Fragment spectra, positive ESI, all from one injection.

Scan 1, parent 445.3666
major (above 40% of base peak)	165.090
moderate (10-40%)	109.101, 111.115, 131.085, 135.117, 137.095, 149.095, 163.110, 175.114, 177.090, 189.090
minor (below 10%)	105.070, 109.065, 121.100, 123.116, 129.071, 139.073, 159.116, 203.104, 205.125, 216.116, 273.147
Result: Ion C29H49O3+, likely [M+H]+ of C29H48O3; structure open. Class: Prenol lipids. Confidence 0.81. Retention time: 14.9 min.
Peak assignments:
105.070 C8H9+
109.065 C7H9O+
109.101 C8H13+
123.116 C9H15+
131.085 C10H11+
137.095 C9H13O+
149.095 C10H13O+
159.116 C12H15+
163.110 C11H15O+
165.090 C10H13O2+
177.090 C11H13O2+
189.090 C12H13O2+

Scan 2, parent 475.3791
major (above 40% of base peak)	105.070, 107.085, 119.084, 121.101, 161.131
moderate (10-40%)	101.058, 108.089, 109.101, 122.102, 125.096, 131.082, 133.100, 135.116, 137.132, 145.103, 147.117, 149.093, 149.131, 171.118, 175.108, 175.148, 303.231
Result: Best ion formula, uncertain: C30H51O4+. The call may need more than this one scan. Confidence 0.65. Retention time: 14.8 min.
Peak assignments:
105.070 C8H9+
107.085 C8H11+
109.101 C8H13+
119.084 C9H11+
125.096 C8H13O+
135.116 C10H15+
137.132 C10H17+
147.117 C11H15+
149.131 C11H17+
161.131 C12H17+
175.148 C13H19+
303.231 C20H31O2+

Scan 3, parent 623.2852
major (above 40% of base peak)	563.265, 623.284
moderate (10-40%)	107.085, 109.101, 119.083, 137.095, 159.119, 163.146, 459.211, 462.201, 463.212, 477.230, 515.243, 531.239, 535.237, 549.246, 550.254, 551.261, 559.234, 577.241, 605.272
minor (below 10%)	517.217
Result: Best ion formula, uncertain: C36H39N4O6+. Class: Tetrapyrroles and derivatives. Confidence 0.81. Retention time: 14.9 min.
Chance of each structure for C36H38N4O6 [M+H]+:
C=Cc1c(C)c2cc3nc(cc4nc(cc5[nH]c(cc1[nH]2)c(C)c5CCC(=O)O)C(CCC(=O)O)=C4C)C(C)=C3C(C)OC(C)=O 0.04
C=Cc1c(C)c2cc3nc(c(CC(=O)OC)c4nc(cc5[nH]c(cc1[nH]2)c(C)c5CC)C(C)=C4C(=O)OC)C(CCC(=O)O)=C3C 0.04
COC(=O)CCC1=C(C)c2cc3[nH]c(cc4[nH]c(cc5nc(cc1n2)C(CCC(=O)OC)=C5C)c(C1CO1)c4C)c(C1CO1)c3C 0.03
other 0.89
Peak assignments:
107.085 C8H11+
109.101 C8H13+
137.095 C9H13O+
462.201 C26H28N3O5+
463.212 C29H27N4O2+
477.230 C35H29N2+
531.239 C35H33NO4+•
549.246 C33H33N4O4+ (loss of C3H6O2)
550.254 C33H34N4O4+•
551.261 C33H35N4O4+ (loss of C3H4O2)
577.241 C34H33N4O5+ (loss of C2H6O)
605.272 C36H37N4O5+ (loss of H2O)
623.284 C36H39N4O6+ (precursor)

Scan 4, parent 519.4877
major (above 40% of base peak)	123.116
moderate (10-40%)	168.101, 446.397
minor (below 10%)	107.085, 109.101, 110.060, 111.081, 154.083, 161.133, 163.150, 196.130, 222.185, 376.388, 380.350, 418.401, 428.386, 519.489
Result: Ion C33H63N2O2+, likely [M+H]+ of C33H62N2O2; structure open. Confidence 0.73. Retention time: 14.8 min.
Chance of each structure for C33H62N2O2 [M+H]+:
CCCCCCCCCCCCCCCCCCCCC1CC(=O)N(C2CC(C)(C)NC(C)(C)C2)C1=O (in silico) 0.19
other 0.81
Peak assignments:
109.101 C8H13+
123.116 C9H15+
168.101 C9H14NO2+
380.350 C24H46NO2+
418.401 C28H52NO+
446.397 C29H52NO2+ (loss of C4H11N)
519.489 C33H63N2O2+ (precursor)

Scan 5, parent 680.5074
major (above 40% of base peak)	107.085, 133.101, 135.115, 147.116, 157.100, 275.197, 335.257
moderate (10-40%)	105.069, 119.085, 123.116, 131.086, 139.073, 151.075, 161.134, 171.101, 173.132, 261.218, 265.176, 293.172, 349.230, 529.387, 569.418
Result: Best ion formula, uncertain: C39H70NO8+. Confidence 0.51. Retention time: 14.7 min.
Peak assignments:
105.069 C8H9+
107.085 C8H11+
119.085 C9H11+
123.116 C9H15+
131.086 C10H11+
135.115 C10H15+
147.116 C11H15+
151.075 C9H11O2+
157.100 C12H13+
171.101 C9H15O3+
173.132 C13H17+
293.172 C17H25O4+
335.257 C21H35O3+
569.418 C36H57O5+

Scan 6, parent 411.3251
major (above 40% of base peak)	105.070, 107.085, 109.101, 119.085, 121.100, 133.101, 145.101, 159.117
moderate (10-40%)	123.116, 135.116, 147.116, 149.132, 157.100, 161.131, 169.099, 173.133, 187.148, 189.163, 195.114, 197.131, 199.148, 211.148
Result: Best ion formula, uncertain: C28H43O2+. Confidence 0.80. Retention time: 14.7 min.
Peak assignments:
105.070 C8H9+
107.085 C8H11+
109.101 C8H13+
119.085 C9H11+
123.116 C9H15+
135.116 C10H15+
145.101 C11H13+
147.116 C11H15+
149.132 C11H17+
157.100 C12H13+
159.117 C12H15+
161.131 C12H17+
173.133 C13H17+
187.148 C14H19+
189.163 C14H21+
197.131 C15H17+
199.148 C15H19+

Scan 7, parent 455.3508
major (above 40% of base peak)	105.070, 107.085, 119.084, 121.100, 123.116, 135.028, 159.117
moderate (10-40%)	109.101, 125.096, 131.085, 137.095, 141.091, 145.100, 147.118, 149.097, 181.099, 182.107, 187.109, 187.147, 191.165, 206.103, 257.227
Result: Ion C30H47O3+, likely [M+H]+ of C30H46O3; structure open. Confidence 0.73. Retention time: 14.7 min.
Peak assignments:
105.070 C8H9+
107.085 C8H11+
109.101 C8H13+
119.084 C9H11+
123.116 C9H15+
125.096 C8H13O+
131.085 C10H11+
137.095 C9H13O+
141.091 C8H13O2+
145.100 C11H13+
182.107 C14H14+•
187.147 C14H19+

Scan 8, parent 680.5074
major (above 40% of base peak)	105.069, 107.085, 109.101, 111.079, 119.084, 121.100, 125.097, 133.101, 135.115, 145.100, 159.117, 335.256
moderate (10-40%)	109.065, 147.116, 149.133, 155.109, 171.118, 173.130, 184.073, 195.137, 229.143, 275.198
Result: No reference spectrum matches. No formula scored well. Low-mass fragments fit 159.117 C12H15+, 147.116 C11H15+, 145.100 C11H13+, 119.084 C9H11+, 109.101 C8H13+, 107.085 C8H11+, 105.069 C8H9+. Retention time: 14.6 min.

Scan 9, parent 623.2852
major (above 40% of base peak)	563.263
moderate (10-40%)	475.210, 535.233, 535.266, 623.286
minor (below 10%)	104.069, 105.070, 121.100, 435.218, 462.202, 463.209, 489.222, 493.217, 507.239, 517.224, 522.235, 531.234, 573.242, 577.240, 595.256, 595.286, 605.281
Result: Ion C36H39N4O6+, likely [M+H]+ of C36H38N4O6; structure open. Class: Tetrapyrroles and derivatives. Confidence 0.74. Retention time: 14.9 min.
Peak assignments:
105.070 C8H9+
522.235 C32H32N3O4+
563.263 C34H35N4O4+ (loss of C2H4O2)
577.240 C34H33N4O5+ (loss of C2H6O)
623.286 C36H39N4O6+ (precursor)

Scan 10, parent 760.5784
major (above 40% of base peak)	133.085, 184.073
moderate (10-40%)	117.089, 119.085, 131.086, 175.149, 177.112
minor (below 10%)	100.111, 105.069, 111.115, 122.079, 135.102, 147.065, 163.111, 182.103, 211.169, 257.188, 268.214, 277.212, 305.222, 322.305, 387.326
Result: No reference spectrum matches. No formula scored well. Low-mass fragments fit 163.111 C11H15O+, 147.065 C7H7N4+, 119.085 C9H11+, 105.069 C8H9+. Retention time: 14.6 min.

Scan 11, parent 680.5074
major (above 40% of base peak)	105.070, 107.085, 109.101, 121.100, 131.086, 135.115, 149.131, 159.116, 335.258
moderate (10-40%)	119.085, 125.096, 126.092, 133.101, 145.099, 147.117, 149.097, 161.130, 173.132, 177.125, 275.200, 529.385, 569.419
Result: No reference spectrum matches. No formula scored well. Low-mass fragments fit 173.132 C13H17+, 159.116 C12H15+, 149.131 C11H17+, 125.096 C8H13O+, 119.085 C9H11+, 107.085 C8H11+, 105.070 C8H9+. Retention time: 14.6 min.

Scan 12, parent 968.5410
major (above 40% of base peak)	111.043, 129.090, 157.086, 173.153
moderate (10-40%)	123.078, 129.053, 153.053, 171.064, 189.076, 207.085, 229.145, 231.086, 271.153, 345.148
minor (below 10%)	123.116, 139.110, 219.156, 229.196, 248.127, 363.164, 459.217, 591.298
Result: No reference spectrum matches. No formula scored well. Low-mass fragments fit 173.153 C10H21O2+, 171.064 C8H11O4+, 157.086 C8H13O3+, 129.090 C7H13O2+, 123.116 C9H15+. Retention time: 14.8 min.

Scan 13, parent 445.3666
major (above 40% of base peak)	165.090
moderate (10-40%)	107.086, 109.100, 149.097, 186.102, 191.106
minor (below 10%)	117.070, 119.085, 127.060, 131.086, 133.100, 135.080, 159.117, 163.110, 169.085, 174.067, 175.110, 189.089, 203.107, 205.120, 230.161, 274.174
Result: Ion C29H49O3+, likely [M+H]+ of C29H48O3; structure open. Confidence 0.83. Retention time: 14.8 min.
Chance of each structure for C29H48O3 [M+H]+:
Cc1c(C)c2c(c(C)c1O)CC(=O)C(C)(CCCC(C)CCCC(C)CCCC(C)C)O2 0.09
Cc1c(C)c2c(c(C=O)c1O)CCC(C)(CCCC(C)CCCC(C)CCCC(C)C)O2 0.06
Cc1c(C)c2c(c(C)c1O)CCC(C)(CCCC(C)CCCC(C)CCCC1(C)CO1)O2 (in silico) 0.05
other 0.80
Peak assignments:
107.086 C8H11+
109.100 C8H13+
119.085 C9H11+
135.080 C9H11O+
163.110 C11H15O+
165.090 C10H13O2+
169.085 C9H13O3+
175.110 C12H15O+
186.102 C13H14O+•
189.089 C12H13O2+
191.106 C12H15O2+
203.107 C13H15O2+

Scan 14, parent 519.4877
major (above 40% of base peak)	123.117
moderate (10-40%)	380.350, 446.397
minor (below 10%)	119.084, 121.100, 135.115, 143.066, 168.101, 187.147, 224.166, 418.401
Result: Ion C33H63N2O2+, likely [M+H]+ of C33H62N2O2; structure open. Confidence 0.76. Retention time: 14.8 min.
Chance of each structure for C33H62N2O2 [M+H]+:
CCCCCCCCCCCCCCCCCCCCC1CC(=O)N(C2CC(C)(C)NC(C)(C)C2)C1=O (in silico) 0.19
other 0.81
Peak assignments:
123.117 C9H15+
380.350 C24H46NO2+
446.397 C29H52NO2+ (loss of C4H11N)

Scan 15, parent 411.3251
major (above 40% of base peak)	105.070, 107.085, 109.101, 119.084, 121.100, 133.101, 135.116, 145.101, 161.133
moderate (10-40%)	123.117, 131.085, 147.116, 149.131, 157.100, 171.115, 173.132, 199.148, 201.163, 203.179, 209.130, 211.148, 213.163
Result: Best ion formula, uncertain: C28H43O2+. Confidence 0.88. Retention time: 14.7 min.
Chance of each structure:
1alpha,25-dihydroxyvitamin D2, C=C1C(=CC=C2CCCC3(C)C2CCC3C(C)C=CC(C)C(C)(C)O)CC(O)CC1O as [M+H-H2O]+ 0.23
C=C1CCC2(OC1)OC1CC3C4CC=C5CC(C)CCC5(C)C4CCC3(C)C1C2C as [M+H]+ 0.05
COC1CCC2(C)C(=CCC3C2CCC2(C)C3CC3OC4(CCC(C)CO4)C(C)C32)C1 as [M+H-H2O]+ 0.04
other 0.68
Peak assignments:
105.070 C8H9+
107.085 C8H11+
109.101 C8H13+
119.084 C9H11+
123.117 C9H15+
131.085 C10H11+
135.116 C10H15+
145.101 C11H13+
147.116 C11H15+
149.131 C11H17+
157.100 C12H13+
173.132 C13H17+
199.148 C15H19+
201.163 C15H21+
203.179 C15H23+
213.163 C16H21+

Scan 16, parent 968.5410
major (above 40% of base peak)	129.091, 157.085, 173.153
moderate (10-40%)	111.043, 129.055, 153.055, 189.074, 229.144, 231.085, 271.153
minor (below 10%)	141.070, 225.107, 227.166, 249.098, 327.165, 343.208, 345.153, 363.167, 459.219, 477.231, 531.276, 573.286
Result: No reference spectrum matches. No formula scored well. Low-mass fragments fit 173.153 C10H21O2+, 157.085 C8H13O3+, 141.070 C11H9+, 129.091 C7H13O2+, 111.043 C6H7O2+. Retention time: 14.7 min.

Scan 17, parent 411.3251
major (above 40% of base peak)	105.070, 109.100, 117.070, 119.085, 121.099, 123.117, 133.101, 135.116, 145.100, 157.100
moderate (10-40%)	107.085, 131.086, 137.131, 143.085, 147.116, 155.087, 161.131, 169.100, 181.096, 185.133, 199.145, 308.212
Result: Best ion formula, uncertain: C28H43O2+. Confidence 0.81. Retention time: 14.7 min.
Peak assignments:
105.070 C8H9+
107.085 C8H11+
109.100 C8H13+
117.070 C9H9+
119.085 C9H11+
123.117 C9H15+
135.116 C10H15+
137.131 C10H17+
143.085 C11H11+
145.100 C11H13+
147.116 C11H15+
157.100 C12H13+
169.100 C13H13+
308.212 C22H28O+•

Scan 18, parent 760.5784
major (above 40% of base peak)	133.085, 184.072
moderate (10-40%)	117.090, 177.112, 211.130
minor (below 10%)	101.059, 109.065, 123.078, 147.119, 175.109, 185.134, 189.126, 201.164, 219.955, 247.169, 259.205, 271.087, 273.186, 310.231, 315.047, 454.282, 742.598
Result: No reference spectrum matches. No formula scored well. Low-mass fragments fit 117.090 C6H13O2+, 101.059 C5H9O2+. Retention time: 14.6 min.

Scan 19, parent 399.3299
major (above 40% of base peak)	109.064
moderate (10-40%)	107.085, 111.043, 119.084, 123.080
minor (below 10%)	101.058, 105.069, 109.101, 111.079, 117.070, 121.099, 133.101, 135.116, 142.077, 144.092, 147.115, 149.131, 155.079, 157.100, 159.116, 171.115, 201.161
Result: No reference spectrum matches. No formula scored well. Low-mass fragments fit 159.116 C12H15+, 149.131 C11H17+, 123.080 C8H11O+, 119.084 C9H11+, 117.070 C9H9+, 111.043 C6H7O2+, 109.064 C7H9O+, 107.085 C8H11+, 105.069 C8H9+. Retention time: 14.7 min.

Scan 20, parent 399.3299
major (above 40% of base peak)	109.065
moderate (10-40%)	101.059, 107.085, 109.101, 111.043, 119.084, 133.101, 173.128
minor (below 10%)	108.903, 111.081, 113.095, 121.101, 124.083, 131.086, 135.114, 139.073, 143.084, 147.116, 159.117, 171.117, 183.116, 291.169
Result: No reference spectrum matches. No formula scored well. Low-mass fragments fit 173.128 C8H17N2O2+, 147.116 C11H15+, 143.084 C11H11+, 109.101 C8H13+, 109.065 C7H9O+, 107.085 C8H11+, 101.059 C5H9O2+. Retention time: 14.7 min.

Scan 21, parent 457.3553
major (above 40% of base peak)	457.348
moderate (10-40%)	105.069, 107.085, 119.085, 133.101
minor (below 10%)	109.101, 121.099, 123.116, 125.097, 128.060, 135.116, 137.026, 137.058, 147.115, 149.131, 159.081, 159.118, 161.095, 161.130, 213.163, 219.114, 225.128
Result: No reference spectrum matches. No formula scored well. Low-mass fragments fit 149.131 C11H17+, 135.116 C10H15+, 123.116 C9H15+, 119.085 C9H11+, 109.101 C8H13+, 107.085 C8H11+, 105.069 C8H9+. Retention time: 14.8 min.

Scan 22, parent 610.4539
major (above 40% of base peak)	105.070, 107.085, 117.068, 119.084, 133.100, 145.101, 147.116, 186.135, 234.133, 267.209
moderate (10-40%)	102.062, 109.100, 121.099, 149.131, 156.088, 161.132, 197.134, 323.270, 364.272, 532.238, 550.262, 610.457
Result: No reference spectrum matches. No formula scored well. Low-mass fragments fit 161.132 C12H17+, 149.131 C11H17+, 147.116 C11H15+, 145.101 C11H13+, 107.085 C8H11+, 105.070 C8H9+. Retention time: 14.7 min.

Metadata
Sample origin: Oldenlandia diffusa
MS platform: 6545 Q-TOF LC/MS
Study design: Herbal medicine extract of Oldenlandia diffusa (BHSSC) was prepared with 50% ethanol and profiled by LC-Q-TOF in positive ion mode. Five replicate data-dependent acquisition runs are provided with no comparison groups.
Preparation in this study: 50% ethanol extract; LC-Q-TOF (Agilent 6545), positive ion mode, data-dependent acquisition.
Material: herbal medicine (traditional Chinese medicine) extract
Extract: 50% ethanol
Study: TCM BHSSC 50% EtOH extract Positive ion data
